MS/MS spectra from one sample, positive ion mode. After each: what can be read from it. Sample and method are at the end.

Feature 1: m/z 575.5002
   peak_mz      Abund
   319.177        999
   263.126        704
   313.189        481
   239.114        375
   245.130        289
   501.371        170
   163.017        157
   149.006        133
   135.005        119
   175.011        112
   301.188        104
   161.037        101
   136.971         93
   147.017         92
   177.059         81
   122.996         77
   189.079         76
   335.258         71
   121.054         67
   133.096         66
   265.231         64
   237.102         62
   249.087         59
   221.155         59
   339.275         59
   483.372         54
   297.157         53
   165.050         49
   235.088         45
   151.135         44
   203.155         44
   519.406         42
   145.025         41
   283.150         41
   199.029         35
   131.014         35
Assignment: Composition C37H67O4+; not identified further. A better scan would help confirm this. Much of the strong signal is not assigned to this ion. It comes off at 1654 s.

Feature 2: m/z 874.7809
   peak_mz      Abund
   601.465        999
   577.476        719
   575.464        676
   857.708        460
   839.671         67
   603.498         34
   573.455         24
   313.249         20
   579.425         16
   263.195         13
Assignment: Composition C55H104NO6+; not identified further. A better scan would help confirm this. Much of the strong signal is not assigned to this ion. It comes off at 1655 s.

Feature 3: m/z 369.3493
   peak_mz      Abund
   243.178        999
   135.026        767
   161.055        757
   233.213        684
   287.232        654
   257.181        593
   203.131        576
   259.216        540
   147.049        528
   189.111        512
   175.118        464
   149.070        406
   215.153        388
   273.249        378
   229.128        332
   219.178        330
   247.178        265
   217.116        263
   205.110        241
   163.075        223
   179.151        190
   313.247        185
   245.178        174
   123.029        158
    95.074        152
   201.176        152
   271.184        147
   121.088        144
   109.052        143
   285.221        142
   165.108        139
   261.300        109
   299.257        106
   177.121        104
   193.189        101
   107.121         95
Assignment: Composition C27H45+; not identified further. A better scan would help confirm this. Much of the strong signal is not assigned to this ion. It comes off at 1656 s.

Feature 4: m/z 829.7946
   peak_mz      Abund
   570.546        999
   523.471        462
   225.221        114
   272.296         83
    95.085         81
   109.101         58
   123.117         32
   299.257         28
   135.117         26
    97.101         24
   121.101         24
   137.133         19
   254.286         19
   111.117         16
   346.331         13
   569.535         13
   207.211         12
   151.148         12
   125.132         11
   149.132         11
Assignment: Fragments with one fitting formula: 109.101 C8H13+, 95.085 C7H11+. It comes off at 1656 s.

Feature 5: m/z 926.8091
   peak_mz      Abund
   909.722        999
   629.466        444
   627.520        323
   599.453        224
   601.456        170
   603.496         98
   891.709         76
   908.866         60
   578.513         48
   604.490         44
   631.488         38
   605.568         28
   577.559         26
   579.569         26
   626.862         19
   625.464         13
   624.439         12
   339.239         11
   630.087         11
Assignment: Best ion formula, uncertain: C59H106NO6+. The selected precursor is its M+2 isotope peak. It comes off at 1652 s.

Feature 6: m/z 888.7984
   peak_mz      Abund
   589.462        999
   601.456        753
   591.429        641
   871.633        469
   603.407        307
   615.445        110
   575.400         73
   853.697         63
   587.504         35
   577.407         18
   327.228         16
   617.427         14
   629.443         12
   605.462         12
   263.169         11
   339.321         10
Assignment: Composition C56H106NO6+; not identified further. A better scan would help confirm this. Much of the strong signal is not assigned to this ion. It comes off at 1660 s.

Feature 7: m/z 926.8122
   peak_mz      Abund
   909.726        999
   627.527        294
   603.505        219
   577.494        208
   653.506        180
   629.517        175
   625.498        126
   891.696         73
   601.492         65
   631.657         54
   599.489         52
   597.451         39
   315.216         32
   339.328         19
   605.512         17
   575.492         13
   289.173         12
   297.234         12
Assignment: Composition C59H108NO6+; not identified further. Much of the strong signal is not assigned to this ion. It comes off at 1660 s.

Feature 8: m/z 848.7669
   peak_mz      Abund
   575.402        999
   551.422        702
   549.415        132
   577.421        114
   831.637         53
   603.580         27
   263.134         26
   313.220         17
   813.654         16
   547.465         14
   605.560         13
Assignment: Composition C53H102NO6+; not identified further. A better scan would help confirm this. Much of the strong signal is not assigned to this ion. It comes off at 1660 s.

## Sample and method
Organism or sample type: Homo sapiens
MS platform: LTQ Velos ETD
Method: LC-MS/MS lipidomics positive mode
Clinical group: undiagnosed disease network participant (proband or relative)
Material: blood plasma
Dataset: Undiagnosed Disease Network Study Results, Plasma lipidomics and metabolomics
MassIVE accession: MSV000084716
